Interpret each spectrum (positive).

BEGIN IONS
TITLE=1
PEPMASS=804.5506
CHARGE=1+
79.0549 4
81.0705 14 C6H9+
86.0970 43 C5H12N+
89.0603 3
93.0701 3
95.0860 15 C7H11+
109.1015 5 C8H13+
123.1163 4
146.9818 100 C2H5NaO4P+
465.2398 3
599.5017 8 C37H68NaO4+
621.4858 53
745.4754 27
804.5490 29 C44H80NNaO8P+ precursor
END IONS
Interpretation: A weak lead: PC 36:4, C44H80NO8P, [M+Na]+. RT 8.6 min.

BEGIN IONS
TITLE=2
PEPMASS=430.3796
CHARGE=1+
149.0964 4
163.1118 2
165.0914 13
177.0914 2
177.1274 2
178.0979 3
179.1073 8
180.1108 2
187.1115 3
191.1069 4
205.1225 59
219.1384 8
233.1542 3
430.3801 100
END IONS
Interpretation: Fragments with one fitting formula: 165.0914 C10H13O2+, 149.0964 C10H13O+. RT 9.2 min.

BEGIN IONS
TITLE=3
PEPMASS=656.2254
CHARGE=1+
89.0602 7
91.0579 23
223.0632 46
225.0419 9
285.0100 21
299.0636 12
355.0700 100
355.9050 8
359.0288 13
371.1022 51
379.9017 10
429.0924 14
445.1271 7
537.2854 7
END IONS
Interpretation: Reads as siloxane background ion. RT 8.3 min.

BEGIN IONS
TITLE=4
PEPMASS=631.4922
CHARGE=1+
81.0704 12 C6H9+
93.0705 5 C7H9+
95.0862 9 C7H11+
107.0865 7 C8H11+
109.1015 8 C8H13+
119.0856 7 C9H11+
123.1167 5 C9H15+
123.1390 5
277.2163 7 C18H29O2+
321.2403 46 C18H34NaO3+
333.2399 100 C19H34NaO3+
541.4745 5
613.4886 8
631.4931 71 C37H68NaO6+ precursor
END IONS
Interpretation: C37H68NaO6+; most likely C37H68O6 as [M+Na]+. No structure assigned. A better scan would help confirm this. RT 8.4 min.
Possible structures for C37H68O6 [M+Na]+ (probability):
CCCCCCC(O)CC=CCCCCCCCC(=O)OCOC(=O)CCCCCCCC=CCC(O)CCCCCC 0.25
CCCCCC=CCC(O)CCCCCCCCC(=O)OCOC(=O)CCCCCCCCC(O)CC=CCCCCC 0.04
something else 0.71

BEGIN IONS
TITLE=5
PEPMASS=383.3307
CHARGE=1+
81.0706 9 C6H9+
83.0497 10 C5H7O+
95.0862 18 C7H11+
97.0653 12 C6H9O+
109.1016 8 C8H13+
121.0652 10 C8H9O+
149.0959 14 C10H13O+
159.1166 8 C12H15+
177.1275 54 C12H17O+
207.2110 7 C15H27+
229.1588 6 C16H21O+
299.2722 8
365.3205 13 C27H41+
383.3310 100 C27H43O+ precursor
END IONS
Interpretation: [M+H]+ of C27H42O; best candidate, uncertain: Cholest-4,6-Dien-3-One, CC(C)CCCC(C)C1CCC2C3C=CC4=CC(=O)CCC4(C)C3CCC12C. Class: Steroids and steroid derivatives. RT 9.0 min.
Possible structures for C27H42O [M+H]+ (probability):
Cholest-4,6-Dien-3-One, CC(C)CCCC(C)C1CCC2C3C=CC4=CC(=O)CCC4(C)C3CCC12C 0.67
something else 0.33

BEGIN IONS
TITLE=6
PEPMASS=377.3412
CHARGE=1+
85.1018 13 C6H13+
111.0444 18 C6H7O2+
377.3415 100 C25H45O2+ precursor
END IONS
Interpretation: Likely 5-Nonadecylresorcinol, CCCCCCCCCCCCCCCCCCCc1cc(O)cc(O)c1 or a close isomer (C25H44O2, [M+H]+). Class: Phenols. RT 8.6 min.
Possible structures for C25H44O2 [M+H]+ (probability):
5-Nonadecylresorcinol, CCCCCCCCCCCCCCCCCCCc1cc(O)cc(O)c1 0.75
something else 0.25

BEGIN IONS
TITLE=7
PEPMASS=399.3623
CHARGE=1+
79.0548 3 C6H7+
81.0706 8 C6H9+
83.0500 4 C5H7O+
83.0861 3 C6H11+
95.0861 6 C7H11+
97.0653 68 C6H9O+
109.0652 71 C7H9O+
109.1017 3
123.0807 8 C8H11O+
133.1015 3 C10H13+
159.1171 4 C12H15+
255.2105 4 C19H27+
381.3515 10 C28H45+
399.3624 100 C28H47O+ precursor
END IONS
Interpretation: [M+H]+ of C28H46O; best candidate, uncertain: campest-4-en-3-one, CC(C)C(C)CCC(C)C1CCC2C3CCC4=CC(=O)CCC4(C)C3CCC12C. Class: Steroids and steroid derivatives. RT 9.3 min.
Possible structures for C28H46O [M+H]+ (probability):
campest-4-en-3-one, CC(C)C(C)CCC(C)C1CCC2C3CCC4=CC(=O)CCC4(C)C3CCC12C 0.70
CCC(C)CCCC(C)C1CCC2C3CCC4=CC(=O)CCC4(C)C3CCC12C 0.03
something else 0.27

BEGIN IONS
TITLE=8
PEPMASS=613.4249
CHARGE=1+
93.0704 47 C7H9+
95.0861 45 C7H11+
105.0702 52 C8H9+
107.0860 53 C8H11+
119.0859 100 C9H11+
121.1013 51 C9H13+
133.1015 64 C10H13+
135.1169 38 C10H15+
145.1015 69 C11H13+
147.1172 38 C11H15+
157.1014 44 C12H13+
159.1168 56 C12H15+
173.1324 38 C13H17+
175.1482 44 C13H19+
END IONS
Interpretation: Tentative composition C41H57O4+. RT 8.3 min.

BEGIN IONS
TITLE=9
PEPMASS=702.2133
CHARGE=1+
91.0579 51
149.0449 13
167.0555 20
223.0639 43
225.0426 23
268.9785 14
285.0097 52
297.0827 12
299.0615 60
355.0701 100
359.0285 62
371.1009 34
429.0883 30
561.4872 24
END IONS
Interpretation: Reads as siloxane background ion. RT 8.7 min.

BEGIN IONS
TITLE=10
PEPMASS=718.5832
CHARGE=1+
81.0706 10 C6H9+
83.0862 6 C6H11+
95.0860 9 C7H11+
97.1017 5 C7H13+
109.1015 5 C8H13+
254.2481 9 C16H32NO+
264.2675 5
266.2841 23 C18H36N+
282.2790 7 C18H36NO+
284.2948 35 C18H38NO+
300.2892 5
520.5089 22 C34H66NO2+
538.5197 100 C34H68NO3+
556.5299 49 C34H70NO4+
END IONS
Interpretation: A weak lead: HexCer 34:0;O3, C40H79NO9, [M+H]+. RT 8.5 min.

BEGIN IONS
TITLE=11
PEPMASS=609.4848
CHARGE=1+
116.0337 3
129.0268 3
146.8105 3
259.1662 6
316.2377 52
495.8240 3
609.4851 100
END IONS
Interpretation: Reads as siloxane background ion. A better scan would help confirm this. RT 10.1 min.

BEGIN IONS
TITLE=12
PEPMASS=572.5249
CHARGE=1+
83.0861 6 C6H11+
86.0606 8 C4H8NO+
95.0861 6 C7H11+
252.2688 11 C17H34N+
264.2686 52 C18H34N+
265.2529 16 C18H33O+
270.2793 8 C17H36NO+
272.2581 7 C16H34NO2+
282.2792 98 C18H36NO+
300.2898 28 C18H38NO2+
518.4923 5
536.5041 20 C34H66NO3+
554.5148 100 C34H68NO4+
572.5309 6 C34H70NO5+ precursor
END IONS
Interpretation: A weak lead: Cer 34:0;O4, C34H69NO5, [M+H]+. RT 8.9 min.

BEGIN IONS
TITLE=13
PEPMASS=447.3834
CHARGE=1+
81.0705 11 C6H9+
83.0861 5 C6H11+
85.1018 5 C6H13+
95.0858 9 C7H11+
109.1013 5 C8H13+
123.0442 44 C7H7O2+
125.0599 24 C7H9O2+
137.0602 4 C8H9O2+
149.0599 46 C9H9O2+
153.0551 8 C8H9O3+
163.0755 28 C10H11O2+
177.0913 7 C11H13O2+
429.3717 13
447.3838 100 C29H51O3+ precursor
END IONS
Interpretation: [M+H]+ of C29H50O3; a weak lead is 5-(2'-Oxotricosyl)Resorcinol, CCCCCCCCCCCCCCCCCCCCCC(=O)Cc1cc(O)cc(O)c1 or something close to it. RT 8.8 min.
Possible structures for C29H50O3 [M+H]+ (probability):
5-(2'-Oxotricosyl)Resorcinol, CCCCCCCCCCCCCCCCCCCCCC(=O)Cc1cc(O)cc(O)c1 0.54
something else 0.46

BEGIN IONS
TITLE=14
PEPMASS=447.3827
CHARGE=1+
83.0862 89 C6H11+
85.1018 36 C6H13+
97.1017 93 C7H13+
111.1172 74 C8H15+
125.1327 24 C9H17+
139.0754 20 C8H11O2+
151.0757 28 C9H11O2+
153.0908 20 C9H13O2+
165.0912 97 C10H13O2+
177.0911 19 C11H13O2+
181.0861 73 C10H13O3+
205.1228 18 C13H17O2+
429.3719 32
447.3846 100 C29H51O3+ precursor
END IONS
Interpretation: C29H51O3+; most likely C29H50O3 as [M+H]+. No structure assigned. RT 9.4 min.
Possible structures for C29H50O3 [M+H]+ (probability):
Tocopherylquinone, CC1=C(C)C(=O)C(CCC(C)(O)CCCC(C)CCCC(C)CCCC(C)C)=C(C)C1=O 0.28
Cc1c(O)c(C)c2c(c1CO)OC(C)(CCCC(C)CCCC(C)CCCC(C)C)CC2 0.13
CC1=C(C)C2(O)OC(C)(CCCC(C)CCCC(C)CCCC(C)C)CCC2=C(C)C1=O 0.08
Cc1c(C)c2c(c(C)c1OO)CCC(C)(CCCC(C)CCCC(C)CCCC(C)C)O2 0.07
CC1=C(C)C2=C(CCC(C)(CCCC(C)CCCC(C)CCCC(C)C)O2)C(C)(O)C1=O 0.07
something else 0.37

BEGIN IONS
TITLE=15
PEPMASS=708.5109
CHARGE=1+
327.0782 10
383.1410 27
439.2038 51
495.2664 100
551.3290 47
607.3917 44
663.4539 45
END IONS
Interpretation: Losses from the precursor: C2H7N to 663.4539. Formula candidates: C44H71NO4P+ (95% of fragment height). RT 10.2 min.

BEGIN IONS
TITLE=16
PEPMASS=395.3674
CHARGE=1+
81.0705 35 C6H9+
83.0862 10 C6H11+
95.0861 21 C7H11+
97.1016 10 C7H13+
105.0703 15 C8H9+
107.0861 10 C8H11+
109.1016 14 C8H13+
131.0858 11 C10H11+
133.1014 30 C10H13+
145.1013 47 C11H13+
147.1169 22 C11H15+
159.1170 41 C12H15+
173.1327 14 C13H17+
395.3675 100 C29H47+ precursor
END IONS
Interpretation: Tentative composition C29H47+. Class: Steroids and steroid derivatives. RT 8.4 min.
Possible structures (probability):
Ikshusterol, CCC(CCC(C)C1CCC2C3C(O)C=C4CC(O)CCC4(C)C3CCC12C)C(C)C as [M+H-2H2O]+ 0.19
Stigmast-4-ene-3,6-diol, CCC(CCC(C)C1CCC2C3CC(O)C4=CC(O)CCC4(C)C3CCC12C)C(C)C as [M+H-2H2O]+ 0.04
CCC(CCC(C)C1CCC2C3C=CC4=CC=CCC4(C)C3CCC12C)C(C)C as [M+H]+ 0.04
something else 0.73

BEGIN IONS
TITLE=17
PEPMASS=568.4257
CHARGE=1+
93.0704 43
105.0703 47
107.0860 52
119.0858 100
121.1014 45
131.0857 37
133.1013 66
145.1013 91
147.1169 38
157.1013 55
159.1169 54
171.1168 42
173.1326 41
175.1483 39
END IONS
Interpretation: Formula candidates: C38H54N3O+ (100% of fragment height). Top candidate: [M+H]+ of C38H53N3O. Under C38H54N3O+: assigned ions: 175.1483 C13H19+, 173.1326 C13H17+, 171.1168 C13H15+, 159.1169 C12H15+, 157.1013 C12H13+, 147.1169 C11H15+, 145.1013 C11H13+, 133.1013 C10H13+, 131.0857 C10H11+, 121.1014 C9H13+, 119.0858 C9H11+, 107.0860 C8H11+, 105.0703 C8H9+, 93.0704 C7H9+. RT 8.4 min.

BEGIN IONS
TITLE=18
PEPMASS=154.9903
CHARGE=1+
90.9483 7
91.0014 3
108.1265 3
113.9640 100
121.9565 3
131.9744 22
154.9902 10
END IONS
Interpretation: Probably not a sample metabolite as such: iron adduct ion, FeC4H7N2O+. RT 8.6 min.

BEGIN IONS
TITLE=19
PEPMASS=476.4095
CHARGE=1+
85.1018 4 C6H13+
151.0755 14 C9H11O2+
165.0548 5 C9H9O3+
165.0910 5 C10H13O2+
167.0703 69 C9H11O3+
177.0912 4 C11H13O2+
179.0703 4 C10H11O3+
189.0911 5 C12H13O2+
193.0862 7 C11H13O3+
203.1066 5 C13H15O2+
207.1015 10 C12H15O3+
221.1173 5 C13H17O3+
413.3420 5 C28H45O2+
431.3521 100 C28H47O3+
END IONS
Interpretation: Tentative composition C30H54NO3+. This spectrum alone may not be enough to confirm it. RT 9.0 min.

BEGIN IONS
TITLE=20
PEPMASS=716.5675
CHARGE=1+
81.0704 2
95.0863 3
252.2687 18 C17H34N+
264.2686 100 C18H34N+
272.2583 3
282.2792 7 C18H36NO+
506.4934 4
518.4938 14 C34H64NO2+
520.5085 3
536.5044 8 C34H66NO3+
698.5597 2
END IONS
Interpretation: Probably HexCer 34:1;O3, C40H77NO9, as [M+H]+. RT 8.6 min.

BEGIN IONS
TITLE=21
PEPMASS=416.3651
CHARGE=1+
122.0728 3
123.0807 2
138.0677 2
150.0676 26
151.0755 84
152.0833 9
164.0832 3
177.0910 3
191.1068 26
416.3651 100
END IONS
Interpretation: Formula candidates: C24H51NO2P+ (98% of fragment height). RT 9.2 min.

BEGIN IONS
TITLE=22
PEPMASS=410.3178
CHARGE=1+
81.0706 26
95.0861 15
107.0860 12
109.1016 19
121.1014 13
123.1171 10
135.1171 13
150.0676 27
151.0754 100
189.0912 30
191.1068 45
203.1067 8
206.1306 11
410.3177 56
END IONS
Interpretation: Fragments with one fitting formula: 135.1171 C10H15+, 123.1171 C9H15+, 121.1014 C9H13+, 109.1016 C8H13+, 107.0860 C8H11+, 95.0861 C7H11+. RT 8.5 min.

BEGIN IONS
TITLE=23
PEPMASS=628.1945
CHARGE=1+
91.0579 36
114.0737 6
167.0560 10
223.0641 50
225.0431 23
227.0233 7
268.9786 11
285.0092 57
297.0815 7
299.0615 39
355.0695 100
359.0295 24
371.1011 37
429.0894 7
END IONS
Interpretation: Reads as siloxane background ion. RT 8.3 min.

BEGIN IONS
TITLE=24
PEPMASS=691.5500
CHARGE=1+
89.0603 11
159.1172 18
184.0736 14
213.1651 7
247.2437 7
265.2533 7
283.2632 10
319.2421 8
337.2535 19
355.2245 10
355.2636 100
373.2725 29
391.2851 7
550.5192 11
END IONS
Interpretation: Fragments with one fitting formula: 159.1172 C12H15+, 89.0603 C4H9O2+. RT 8.3 min.

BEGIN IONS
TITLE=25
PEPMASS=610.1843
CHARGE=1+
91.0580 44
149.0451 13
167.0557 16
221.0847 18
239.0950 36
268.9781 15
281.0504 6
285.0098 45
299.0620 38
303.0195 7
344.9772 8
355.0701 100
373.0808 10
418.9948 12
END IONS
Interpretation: Reads as siloxane background ion. RT 10.3 min.

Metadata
Species: Mus musculus
Mass spectrometer: Q Exactive
This injection: diet phase: returned to normal diet; treatment: normal diet (control); extract: methanol-water (4:1); health: healthy; method: C18 reverse phase, ESI positive, Q Exactive, microflow; material: feces; time: day 0
Title: 09182020 Mouse diet study microflow
Keywords: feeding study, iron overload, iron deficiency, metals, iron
